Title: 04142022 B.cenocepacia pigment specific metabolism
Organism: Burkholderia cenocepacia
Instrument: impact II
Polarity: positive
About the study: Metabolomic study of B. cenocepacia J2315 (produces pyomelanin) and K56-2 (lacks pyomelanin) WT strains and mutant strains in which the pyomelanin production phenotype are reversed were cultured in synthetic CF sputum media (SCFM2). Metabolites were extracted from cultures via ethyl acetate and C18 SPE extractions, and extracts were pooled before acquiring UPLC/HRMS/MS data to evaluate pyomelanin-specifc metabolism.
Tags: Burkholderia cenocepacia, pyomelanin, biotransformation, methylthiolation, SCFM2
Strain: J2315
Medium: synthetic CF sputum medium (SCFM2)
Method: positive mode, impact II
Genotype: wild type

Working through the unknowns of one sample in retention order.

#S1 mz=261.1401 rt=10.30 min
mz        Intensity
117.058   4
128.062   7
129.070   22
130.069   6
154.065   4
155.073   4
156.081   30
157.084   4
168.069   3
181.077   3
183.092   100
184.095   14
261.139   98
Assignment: Tentatively 2,5-dibenzylpyrazine, c1ccc(Cc2cnc(Cc3ccccc3)cn2)cc1 or a related isomer (C18H16N2, [M+H]+).
Assigned peaks: 129.070 = C10H9+ | 156.081 = C11H10N+ | 183.092 = C12H11N2+ | 261.139 = C18H17N2+ precursor
Possible structures for C18H16N2 [M+H]+ (probability): 2,5-dibenzylpyrazine, c1ccc(Cc2cnc(Cc3ccccc3)cn2)cc1: 0.37 | 4,6-dibenzylpyrimidine, c1ccc(Cc2cc(Cc3ccccc3)ncn2)cc1: 0.04 | other: 0.59

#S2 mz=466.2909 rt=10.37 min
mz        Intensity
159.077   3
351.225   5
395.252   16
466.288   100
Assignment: Ion C22H41N3NaO6+, likely [M+Na]+ of C22H41N3O6; structure open. This scan alone may not settle the call.
Assigned peaks: 159.077 = C6H11N2O3+ | 351.225 = C17H32N2NaO4+ | 466.288 = C22H41N3NaO6+ precursor

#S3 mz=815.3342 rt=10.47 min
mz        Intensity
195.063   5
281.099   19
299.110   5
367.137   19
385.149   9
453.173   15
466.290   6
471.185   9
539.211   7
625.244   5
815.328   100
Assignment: [M+Na]+ of C36H56O19, probably CC(O)CC(=O)OC(C)CC(=O)OC(C)CC(=O)OC(C)CC(=O)OC(C)CC(=O)OC(C)CC(=O)OC(C)CC(=O)OC(C)CC(=O)OC(C)CC(=O)O. Class: Carboxylic acids and derivatives.
Assigned peaks: 195.063 = C8H12NaO4+ | 625.244 = C28H42NaO14+ | 815.328 = C36H56NaO19+ precursor
Possible structures for C36H56O19 [M+Na]+ (probability): CC(O)CC(=O)OC(C)CC(=O)OC(C)CC(=O)OC(C)CC(=O)OC(C)CC(=O)OC(C)CC(=O)OC(C)CC(=O)OC(C)CC(=O)OC(C)CC(=O)O: 0.79 | other: 0.21

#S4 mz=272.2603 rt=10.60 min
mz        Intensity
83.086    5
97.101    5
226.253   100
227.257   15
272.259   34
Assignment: Tentatively 2-aminohexadecanoic acid, CCCCCCCCCCCCCCC(N)C(=O)O or a related isomer (C16H33NO2, [M+H]+). Class: Carboxylic acids and derivatives.
Assigned peaks: 83.086 = C6H11+ | 97.101 = C7H13+ | 226.253 = C15H32N+ | 272.259 = C16H34NO2+ precursor
Possible structures for C16H33NO2 [M+H]+ (probability): 2-aminohexadecanoic acid, CCCCCCCCCCCCCCC(N)C(=O)O: 0.53 | other: 0.47

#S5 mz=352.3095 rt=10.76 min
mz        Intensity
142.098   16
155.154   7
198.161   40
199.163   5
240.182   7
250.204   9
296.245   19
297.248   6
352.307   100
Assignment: Tentatively 4,6-bis(dibutylamino)-1H-1,3,5-triazin-2-one, CCCCN(CCCC)c1nc(N(CCCC)CCCC)[nH]c(=O)n1 (C19H37N5O, [M+H]+).
Assigned peaks: 142.098 = C6H12N3O+ | 155.154 = C9H19N2+ | 198.161 = C10H20N3O+ | 240.182 = C11H22N5O+ | 250.204 = C13H24N5+ | 296.245 = C15H30N5O+ | 352.307 = C19H38N5O+ precursor
Possible structures for C19H37N5O [M+H]+ (probability): 4,6-bis(dibutylamino)-1H-1,3,5-triazin-2-one, CCCCN(CCCC)c1nc(N(CCCC)CCCC)[nH]c(=O)n1: 0.55 | other: 0.45

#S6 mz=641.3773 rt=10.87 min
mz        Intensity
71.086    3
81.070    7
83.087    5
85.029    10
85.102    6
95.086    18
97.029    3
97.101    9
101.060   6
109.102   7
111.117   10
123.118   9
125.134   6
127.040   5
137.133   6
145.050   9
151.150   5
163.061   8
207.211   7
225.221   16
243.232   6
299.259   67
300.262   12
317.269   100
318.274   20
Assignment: Ion formula probably C30H57O14+.
Assigned peaks: 81.070 = C6H9+ | 83.087 = C6H11+ | 85.029 = C4H5O2+ | 85.102 = C6H13+ | 95.086 = C7H11+ | 97.101 = C7H13+ | 101.060 = C5H9O2+ | 109.102 = C8H13+ | 111.117 = C8H15+ | 123.118 = C9H15+ | 125.134 = C9H17+ | 127.040 = C6H7O3+ | 137.133 = C10H17+ | 145.050 = C6H9O4+ | 163.061 = C6H11O5+ | 207.211 = C15H27+ | 225.221 = C15H29O+ | 243.232 = C15H31O2+ | 299.259 = C18H35O3+ | 317.269 = C18H37O4+

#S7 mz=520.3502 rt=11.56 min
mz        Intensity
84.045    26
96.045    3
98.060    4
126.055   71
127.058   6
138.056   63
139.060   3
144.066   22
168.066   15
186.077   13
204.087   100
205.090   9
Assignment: Low-mass fragments fit 144.066 C6H10NO3+, 84.045 C4H6NO+. Possible markers: 84.045 (glutamate or glutamine fragment). No formula scored well. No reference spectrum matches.

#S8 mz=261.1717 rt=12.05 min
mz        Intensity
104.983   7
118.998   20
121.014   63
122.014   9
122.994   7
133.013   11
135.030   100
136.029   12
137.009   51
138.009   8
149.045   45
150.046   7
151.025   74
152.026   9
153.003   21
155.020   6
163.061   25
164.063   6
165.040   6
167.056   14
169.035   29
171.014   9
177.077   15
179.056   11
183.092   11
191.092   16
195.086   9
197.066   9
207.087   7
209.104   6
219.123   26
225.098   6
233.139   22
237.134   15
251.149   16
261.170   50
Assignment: Precursor loses C2H4 to 233.139, C3H6 to 219.123. No formula scored well. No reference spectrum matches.

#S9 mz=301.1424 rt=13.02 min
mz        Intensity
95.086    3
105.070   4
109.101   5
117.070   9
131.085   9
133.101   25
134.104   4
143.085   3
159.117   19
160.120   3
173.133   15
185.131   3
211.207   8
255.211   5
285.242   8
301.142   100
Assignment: Ion C16H22NaO4+, likely [M+Na]+ of C16H22O4; structure open.
Assigned peaks: 95.086 = C7H11+ | 105.070 = C8H9+ | 109.101 = C8H13+ | 117.070 = C9H9+ | 131.085 = C10H11+ | 133.101 = C10H13+ | 143.085 = C11H11+ | 159.117 = C12H15+ | 173.133 = C13H17+ | 301.142 = C16H22NaO4+ precursor

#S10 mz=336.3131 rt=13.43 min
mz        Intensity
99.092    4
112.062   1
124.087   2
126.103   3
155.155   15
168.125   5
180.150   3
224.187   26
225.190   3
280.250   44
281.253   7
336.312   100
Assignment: Tentatively 2-N,2-N,4-N,4-N-tetrabutyl-1,3,5-triazine-2,4-diamine, CCCCN(CCCC)c1ncnc(N(CCCC)CCCC)n1 (C19H37N5, [M+H]+).
Assigned peaks: 99.092 = C5H11N2+ | 126.103 = C6H12N3+ | 155.155 = C9H19N2+ | 168.125 = C7H14N5+ | 180.150 = C10H18N3+ | 224.187 = C11H22N5+ | 280.250 = C15H30N5+ | 336.312 = C19H38N5+ precursor
Possible structures for C19H37N5 [M+H]+ (probability): 2-N,2-N,4-N,4-N-tetrabutyl-1,3,5-triazine-2,4-diamine, CCCCN(CCCC)c1ncnc(N(CCCC)CCCC)n1: 0.60 | CC(C)CN(CC(C)C)c1ncnc(N(CC(C)C)CC(C)C)n1 (in silico): 0.03 | other: 0.37

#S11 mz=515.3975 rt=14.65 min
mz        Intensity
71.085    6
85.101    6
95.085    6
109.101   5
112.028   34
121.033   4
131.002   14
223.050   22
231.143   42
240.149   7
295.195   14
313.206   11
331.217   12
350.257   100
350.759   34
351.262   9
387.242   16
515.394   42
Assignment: Low-mass fragments fit 85.101 C6H13+, 71.085 C5H11+. No formula scored well. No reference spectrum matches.

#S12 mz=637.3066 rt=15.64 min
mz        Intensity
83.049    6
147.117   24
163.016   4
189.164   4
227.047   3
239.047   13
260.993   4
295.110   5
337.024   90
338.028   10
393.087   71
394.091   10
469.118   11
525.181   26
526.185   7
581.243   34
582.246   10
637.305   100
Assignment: Ion formula probably C33H51O8P2+.
Assigned peaks: 83.049 = C5H7O+ | 147.117 = C11H15+ | 163.016 = C5H8O4P+ | 239.047 = C11H12O4P+ | 260.993 = C5H11O8P2+ | 337.024 = C11H15O8P2+ | 393.087 = C15H23O8P2+ | 469.118 = C21H27O8P2+ | 525.181 = C25H35O8P2+ | 581.243 = C29H43O8P2+ | 637.305 = C33H51O8P2+ precursor

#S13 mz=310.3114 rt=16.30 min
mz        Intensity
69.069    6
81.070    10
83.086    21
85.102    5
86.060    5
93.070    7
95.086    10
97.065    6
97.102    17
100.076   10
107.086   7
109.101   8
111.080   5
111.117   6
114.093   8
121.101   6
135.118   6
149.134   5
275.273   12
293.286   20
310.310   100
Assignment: Ion C20H40NO+, likely [M+H]+ of C20H39NO; structure open.
Assigned peaks: 69.069 = C5H9+ | 81.070 = C6H9+ | 83.086 = C6H11+ | 85.102 = C6H13+ | 86.060 = C4H8NO+ | 93.070 = C7H9+ | 95.086 = C7H11+ | 97.065 = C6H9O+ | 97.102 = C7H13+ | 100.076 = C5H10NO+ | 107.086 = C8H11+ | 109.101 = C8H13+ | 111.080 = C7H11O+ | 111.117 = C8H15+ | 114.093 = C6H12NO+ | 121.101 = C9H13+ | 135.118 = C10H15+ | 149.134 = C11H17+ | 275.273 = C20H35+ | 293.286 = C20H37O+ | 310.310 = C20H40NO+ precursor

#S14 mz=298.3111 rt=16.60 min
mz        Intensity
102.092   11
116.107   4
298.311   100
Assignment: Ion C19H40NO+, likely [M+H]+ of C19H39NO; structure open. Class: Fatty Acyls.
Assigned peaks: 102.092 = C5H12NO+ | 116.107 = C6H14NO+ | 298.311 = C19H40NO+ precursor

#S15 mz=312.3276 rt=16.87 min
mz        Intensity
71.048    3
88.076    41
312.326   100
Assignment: Ion C20H42NO+, likely [M+H]+ of C20H41NO; structure open.
Assigned peaks: 71.048 = C4H7O+ | 88.076 = C4H10NO+ | 312.326 = C20H42NO+ precursor
Possible structures for C20H41NO [M+H]+ (probability): N-hexadecylbutanamide, CCCCCCCCCCCCCCCCNC(=O)CCC: 0.46 | other: 0.54

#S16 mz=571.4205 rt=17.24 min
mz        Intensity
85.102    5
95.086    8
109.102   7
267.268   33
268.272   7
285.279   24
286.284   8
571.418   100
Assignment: Low-mass fragments fit 109.102 C8H13+, 95.086 C7H11+, 85.102 C6H13+. No formula scored well. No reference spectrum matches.
